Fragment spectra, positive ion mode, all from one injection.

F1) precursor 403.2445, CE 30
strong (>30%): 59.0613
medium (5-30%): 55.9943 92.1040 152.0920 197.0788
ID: Tentative formulas, best first: C19H35N2O7+ (score 0.38, explains 67%). Fragments with one fitting formula: 59.0613 C2H7N2+. The spectrum may be mixed. It comes off at 2.1 min.

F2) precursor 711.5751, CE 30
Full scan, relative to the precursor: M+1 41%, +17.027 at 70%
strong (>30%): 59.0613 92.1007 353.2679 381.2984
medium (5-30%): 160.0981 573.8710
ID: A weak lead: MG 17:0, C20H40O4, [2M+Na]+. This ion alone may not settle the call. Confidence 0.53. It comes off at 2.1 min.
Annotated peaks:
  353.2679 = C19H38NaO4+
  381.2984 = C21H42NaO4+

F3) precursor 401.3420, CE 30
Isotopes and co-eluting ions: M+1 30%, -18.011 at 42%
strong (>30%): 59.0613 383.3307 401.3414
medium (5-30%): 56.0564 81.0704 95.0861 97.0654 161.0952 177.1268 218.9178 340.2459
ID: Ion formula C27H45O2+; adduct and structure open. It comes off at 2.2 min.

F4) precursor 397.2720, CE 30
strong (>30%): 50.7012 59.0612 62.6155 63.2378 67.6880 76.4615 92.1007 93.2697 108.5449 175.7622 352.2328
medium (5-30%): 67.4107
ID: Ion formula C21H42KO4+; adduct and structure open. This ion alone may not settle the call. Much of the strong signal is not assigned to this ion. The spectrum may be mixed. It comes off at 2.2 min.

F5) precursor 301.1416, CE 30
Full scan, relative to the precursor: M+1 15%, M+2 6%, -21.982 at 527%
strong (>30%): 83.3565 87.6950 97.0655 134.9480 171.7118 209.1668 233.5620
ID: Ion formula C16H22NaO4+; adduct and structure open. This ion alone may not settle the call. Much of the strong signal is not assigned to this ion. It comes off at 2.2 min.

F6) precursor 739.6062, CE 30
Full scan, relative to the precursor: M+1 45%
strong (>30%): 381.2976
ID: Best ion formula, uncertain: C42H84NaO8+. Confidence 0.84. It comes off at 2.2 min.
Annotated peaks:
  381.2976 = C21H42NaO4+

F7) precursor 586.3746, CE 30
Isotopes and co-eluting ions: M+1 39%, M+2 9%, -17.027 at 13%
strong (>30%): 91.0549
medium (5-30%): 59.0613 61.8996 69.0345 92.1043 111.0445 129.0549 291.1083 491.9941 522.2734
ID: Fragments with one fitting formula: 91.0549 C7H7+, 69.0345 C4H5O+, 59.0613 C2H7N2+. It comes off at 2.2 min.

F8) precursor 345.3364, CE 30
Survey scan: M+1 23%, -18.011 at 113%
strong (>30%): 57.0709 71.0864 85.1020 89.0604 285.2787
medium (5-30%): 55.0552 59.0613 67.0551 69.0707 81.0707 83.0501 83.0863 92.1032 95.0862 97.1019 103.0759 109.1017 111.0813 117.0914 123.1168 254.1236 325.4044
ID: Best ion formula, uncertain: C21H45O3+. This ion alone may not settle the call. Confidence 0.83. It comes off at 2.2 min.
Annotated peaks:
  55.0552 = C4H7+
  57.0709 = C4H9+
  67.0551 = C5H7+
  69.0707 = C5H9+
  71.0864 = C5H11+
  81.0707 = C6H9+
  83.0501 = C5H7O+
  83.0863 = C6H11+
  85.1020 = C6H13+
  95.0862 = C7H11+
  97.1019 = C7H13+
  103.0759 = C5H11O2+
  109.1017 = C8H13+
  111.0813 = C7H11O+
  117.0914 = C6H13O2+
  123.1168 = C9H15+

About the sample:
Organism or sample type: Homo sapiens
Instrument: Thermo Q Exactive Orbitrap
Extract: methanol
Strain: A375
Material: melanoma cells
Method: positive ion mode, C18 reversed phase
This injection: chromatography: Reversed phase; Phenomenex Kinetex C18 (30 x 2.1mm,1.7 um)
Project: Ranolazine induced metabolic rewiring improves melanoma responses to targeted therapy and immunotherapy - lipidomics
